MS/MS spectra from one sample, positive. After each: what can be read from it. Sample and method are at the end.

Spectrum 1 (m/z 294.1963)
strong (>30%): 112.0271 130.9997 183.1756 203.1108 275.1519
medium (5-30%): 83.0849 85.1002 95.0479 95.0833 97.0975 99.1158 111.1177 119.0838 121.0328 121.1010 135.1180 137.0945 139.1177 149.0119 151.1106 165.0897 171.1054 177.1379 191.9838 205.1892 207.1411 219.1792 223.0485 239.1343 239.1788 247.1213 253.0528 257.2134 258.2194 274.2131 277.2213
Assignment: Low-mass fragments fit 121.1010 C9H13+, 111.1177 C8H15+, 83.0849 C6H11+. No confident formula. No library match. Retention 302 s.

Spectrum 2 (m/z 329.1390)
strong (>30%): 119.0490 [C8H7O+] 149.0600 [C9H9O2+ (C10H12O3 lost)] 163.0764 [C10H11O2+ (C9H10O3 lost)]
medium (5-30%): 91.0535 [C7H7+] 105.0332 [C7H5O+]
weak (<5%): 77.0085 81.0692 85.1001 88.0294 93.0741 97.0993 107.0847 111.0444 111.0874 120.0559 121.0990 126.9842 145.0669 149.0176 150.0626 164.0816 183.0618 186.0471 213.1880 280.1973 293.2130 295.2184
Assignment: Ion C19H21O5+, likely [M+H]+ of C19H20O5; structure open. This scan alone may not settle the call. Retention 302 s.

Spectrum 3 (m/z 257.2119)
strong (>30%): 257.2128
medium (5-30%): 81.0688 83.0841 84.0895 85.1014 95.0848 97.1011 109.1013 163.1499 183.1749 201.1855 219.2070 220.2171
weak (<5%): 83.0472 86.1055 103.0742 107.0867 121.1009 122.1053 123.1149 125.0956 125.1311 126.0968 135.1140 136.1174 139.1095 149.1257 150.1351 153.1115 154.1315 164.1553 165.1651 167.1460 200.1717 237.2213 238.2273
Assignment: Composition C15H29O3+; not identified further. Retention 306 s.

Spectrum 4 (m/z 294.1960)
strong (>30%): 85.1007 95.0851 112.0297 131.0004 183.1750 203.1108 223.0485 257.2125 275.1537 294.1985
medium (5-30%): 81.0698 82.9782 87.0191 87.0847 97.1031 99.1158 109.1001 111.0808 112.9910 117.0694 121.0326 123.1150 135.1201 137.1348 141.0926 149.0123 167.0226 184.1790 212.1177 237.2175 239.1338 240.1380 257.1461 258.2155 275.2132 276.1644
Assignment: Low-mass fragments fit 117.0694 C9H9+, 95.0851 C7H11+, 85.1007 C6H13+, 81.0698 C6H9+. No confident formula. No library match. Retention 306 s.

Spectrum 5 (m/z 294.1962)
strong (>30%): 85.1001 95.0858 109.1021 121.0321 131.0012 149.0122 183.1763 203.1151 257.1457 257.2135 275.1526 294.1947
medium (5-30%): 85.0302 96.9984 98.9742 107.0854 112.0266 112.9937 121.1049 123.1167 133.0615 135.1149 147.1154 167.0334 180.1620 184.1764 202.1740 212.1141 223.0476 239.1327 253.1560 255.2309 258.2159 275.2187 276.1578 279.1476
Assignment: Low-mass fragments fit 109.1021 C8H13+, 107.0854 C8H11+, 95.0858 C7H11+. No confident formula. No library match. Retention 307 s.

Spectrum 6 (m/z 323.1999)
strong (>30%): 136.9999 [C3H6O4P+ (C12H26O lost)]
medium (5-30%): 109.0039 155.0109 [C3H8O5P+ (C12H24 lost)] 193.0642 211.0740 [C7H16O5P+ (C8H16 lost)] 267.1358 [C11H24O5P+ (C4H8 lost)]
weak (<5%): 83.0850 90.0379 96.0883 98.9833 108.0580 109.0655 117.0374 123.0284 128.9843 136.9646 137.0466 138.0100 139.0085 139.1090 149.0782 158.9333 164.9752 169.7912 212.0777 221.2270 233.9993 248.0445 264.1033 265.0042 275.1448 289.2460 305.2161 307.2448 321.2400 323.2014 [precursor]
Assignment: [M+H]+ of C15H31O5P, probably butyl 3-dibutoxyphosphorylpropanoate, CCCCOC(=O)CCP(=O)(OCCCC)OCCCC. Retention 308 s.
Structure candidates for C15H31O5P [M+H]+, most likely first: butyl 3-dibutoxyphosphorylpropanoate, CCCCOC(=O)CCP(=O)(OCCCC)OCCCC, p=0.72; not listed, p=0.28

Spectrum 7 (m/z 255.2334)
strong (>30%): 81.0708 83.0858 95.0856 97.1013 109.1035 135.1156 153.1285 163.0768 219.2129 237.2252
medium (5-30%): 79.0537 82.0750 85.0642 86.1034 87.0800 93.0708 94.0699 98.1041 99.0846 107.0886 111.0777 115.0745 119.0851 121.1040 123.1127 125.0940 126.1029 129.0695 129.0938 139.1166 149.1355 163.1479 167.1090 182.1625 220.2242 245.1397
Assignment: Composition C16H31O2+; not identified further. This scan alone may not settle the call. Retention 309 s.

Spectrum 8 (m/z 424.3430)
strong (>30%): 85.0283 [C4H5O2+] 424.3451 [precursor]
weak (<5%): 83.0842 84.0821 86.0321 91.0540 95.0873 97.0634 97.1026 104.1064 107.0875 109.1020 111.0815 111.1170 119.0842 123.0811 123.1159 124.1224 125.1310 133.0990 139.1150 139.1514 143.0330 144.1005 163.0622 168.9918 175.1462 191.0835 219.1765 263.2365 267.1704 286.0957 319.8307 321.2462 365.2669 387.2472
Assignment: Composition C25H46NO4+; not identified further. This scan alone may not settle the call. Retention 309 s.

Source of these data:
Organism: Homo sapiens
Acquired on: maXis
Sample: treatment: antibiotic use: <1 week; material: stool; clinical group: rotavirus vaccine responder; extract: 90% ethanol; cesarean delivery: No
Project: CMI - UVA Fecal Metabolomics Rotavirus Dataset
